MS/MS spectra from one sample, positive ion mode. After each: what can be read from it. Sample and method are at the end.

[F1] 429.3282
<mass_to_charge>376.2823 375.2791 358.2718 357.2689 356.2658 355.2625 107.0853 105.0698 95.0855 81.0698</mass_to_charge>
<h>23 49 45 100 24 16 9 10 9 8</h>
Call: Fragments with one fitting formula: 107.0853 C8H11+, 105.0698 C8H9+, 95.0855 C7H11+, 81.0698 C6H9+. Formula: undetermined. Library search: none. RT = 375 s

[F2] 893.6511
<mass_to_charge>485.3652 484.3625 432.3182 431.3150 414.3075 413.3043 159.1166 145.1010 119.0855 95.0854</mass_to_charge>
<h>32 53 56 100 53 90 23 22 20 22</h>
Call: Fragments with one fitting formula: 159.1166 C12H15+, 145.1010 C11H13+, 119.0855 C9H11+, 95.0854 C7H11+. Formula: undetermined. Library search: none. RT = 375 s

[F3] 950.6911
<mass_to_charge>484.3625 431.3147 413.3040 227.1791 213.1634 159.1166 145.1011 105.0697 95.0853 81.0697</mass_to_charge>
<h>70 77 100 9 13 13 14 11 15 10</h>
<label>"C27H50NO6+" "C27H43O4+" "C27H41O3+" "C17H23+" "C16H21+" "C12H15+" "C11H13+" "C8H9+" "C7H11+" "C6H9+"</label>
Call: [2M+NH4]+ of C27H46O6; probably CC(CCCC(CO)C(=O)O)C1CCC2C3C(O)CC4CC(O)CCC4(C)C3CC(O)C12C or a near isomer. Class: Steroids and steroid derivatives. Another ion of the same compound would help confirm this. Confidence 0.72. RT = 377 s

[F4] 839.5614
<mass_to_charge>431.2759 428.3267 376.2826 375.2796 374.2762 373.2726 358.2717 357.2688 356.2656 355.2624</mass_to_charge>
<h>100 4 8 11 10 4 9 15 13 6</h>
<label>"C24H40NaO5+" "" "" "" "" "C24H37O3+" "" "" "" "C24H35O2+"</label>
Call: Tentative composition C48H80NaO10+. Confidence 0.84. RT = 374 s

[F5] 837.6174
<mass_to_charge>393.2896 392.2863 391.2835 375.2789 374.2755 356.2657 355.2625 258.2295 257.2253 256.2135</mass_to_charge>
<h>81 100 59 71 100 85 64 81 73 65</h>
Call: Formula: undetermined. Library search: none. RT = 380 s

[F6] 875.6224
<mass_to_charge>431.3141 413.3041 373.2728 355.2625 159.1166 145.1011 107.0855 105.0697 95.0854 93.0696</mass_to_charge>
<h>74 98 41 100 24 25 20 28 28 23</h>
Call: Fragments with one fitting formula: 159.1166 C12H15+, 145.1011 C11H13+, 107.0855 C8H11+, 105.0697 C8H9+, 95.0854 C7H11+, 93.0696 C7H9+. Formula: undetermined. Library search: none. RT = 377 s

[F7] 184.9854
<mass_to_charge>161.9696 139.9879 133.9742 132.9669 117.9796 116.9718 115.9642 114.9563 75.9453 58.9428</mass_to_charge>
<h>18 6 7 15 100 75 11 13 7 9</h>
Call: Likely inorganic or metal-containing ion. Confidence 0.80. RT = 380 s

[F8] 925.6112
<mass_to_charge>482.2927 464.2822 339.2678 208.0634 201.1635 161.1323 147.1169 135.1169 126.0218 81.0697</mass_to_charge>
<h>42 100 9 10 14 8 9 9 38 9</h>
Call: Fragments with one fitting formula: 161.1323 C12H17+, 147.1169 C11H15+, 135.1169 C10H15+, 81.0697 C6H9+. Formula: undetermined. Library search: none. RT = 374 s

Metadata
Species: Mus musculus
Instrument: Q Exactive
Study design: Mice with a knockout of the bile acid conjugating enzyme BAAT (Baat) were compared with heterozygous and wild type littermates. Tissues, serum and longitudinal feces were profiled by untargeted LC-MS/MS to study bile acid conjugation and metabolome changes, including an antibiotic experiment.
Sample metadata: material: gallbladder; extract: 70% methanol; genotype: Baat knockout
Study: BAAT knockout mouse metabolome
